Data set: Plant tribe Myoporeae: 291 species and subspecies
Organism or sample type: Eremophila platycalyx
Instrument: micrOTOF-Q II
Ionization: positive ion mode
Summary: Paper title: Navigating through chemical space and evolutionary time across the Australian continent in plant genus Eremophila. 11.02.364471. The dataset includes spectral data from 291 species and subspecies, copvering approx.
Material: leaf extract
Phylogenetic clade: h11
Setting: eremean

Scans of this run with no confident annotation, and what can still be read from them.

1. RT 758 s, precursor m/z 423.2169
81.0691 27 C6H9+
93.0699 21 C7H9+
95.0864 37 C7H11+
107.0857 24 C8H11+
109.1014 35 C8H13+
119.0838 18 C9H11+
121.1007 27 C9H13+
123.1172 54 C9H15+
133.1011 34 C10H13+
135.1173 19 C10H15+
145.1004 24 C11H13+
147.1153 38 C11H15+
149.0954 27 C10H13O+
149.1315 20 C11H17+
151.1092 19
159.1163 22 C12H15+
161.1324 17 C12H17+
173.1331 21 C13H17+
185.1316 26 C14H17+
187.1463 22 C14H19+
199.1510 24 C12H23S+
203.1419 18 C14H19O+
231.1411 17 C12H23O2S+
255.2116 53
273.2226 22
283.2060 36
301.2163 100
302.2187 31
Best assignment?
Ion formula probably C23H35O5S+. This ion alone may not settle the call.

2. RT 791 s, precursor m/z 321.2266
67.0539 36 C5H7+
69.0702 36 C5H9+
79.0536 35 C6H7+
81.0694 83 C6H9+
83.0845 39 C6H11+
91.0538 43 C7H7+
93.0694 72 C7H9+
95.0850 100 C7H11+
97.0643 21 C6H9O+
105.0701 48 C8H9+
107.0843 73 C8H11+
109.1014 56 C8H13+
119.0853 49 C9H11+
121.1014 39 C9H13+
123.0814 37 C8H11O+
123.1163 50 C9H15+
131.0853 30 C10H11+
133.1021 63 C10H13+
135.1159 42 C10H15+
145.1005 44 C11H13+
147.1157 41 C11H15+
149.1295 18
159.1177 49 C12H15+
161.1323 26 C12H17+
173.1324 21 C13H17+
175.1499 18 C13H19+
185.1293 18
187.1472 20 C14H19+
Annotation?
Ion formula probably C16H33O6+. This spectrum alone may not be enough to confirm it.

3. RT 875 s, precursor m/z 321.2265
67.0544 34 C5H7+
69.0697 59 C5H9+
79.0544 40 C6H7+
81.0695 85 C6H9+
83.0850 38 C6H11+
91.0556 33 C7H7+
93.0700 72 C7H9+
95.0855 100 C7H11+
97.0647 25 C6H9O+
105.0691 52 C8H9+
107.0853 66 C8H11+
109.1001 58 C8H13+
117.0681 25 C9H9+
119.0857 52 C9H11+
121.0999 42 C9H13+
123.0808 42 C8H11O+
123.1164 54 C9H15+
131.0873 34 C10H11+
133.1008 69 C10H13+
135.1167 41 C10H15+
145.1006 58 C11H13+
147.1167 35 C11H15+
149.1329 29 C11H17+
159.1167 42 C12H15+
161.1308 30 C12H17+
173.1324 25 C13H17+
175.1464 26 C13H19+
187.1466 29 C14H19+
Annotation?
Likely formula C16H32O6 ([M+H]+, ion C16H33O6+). A better scan would help confirm this.
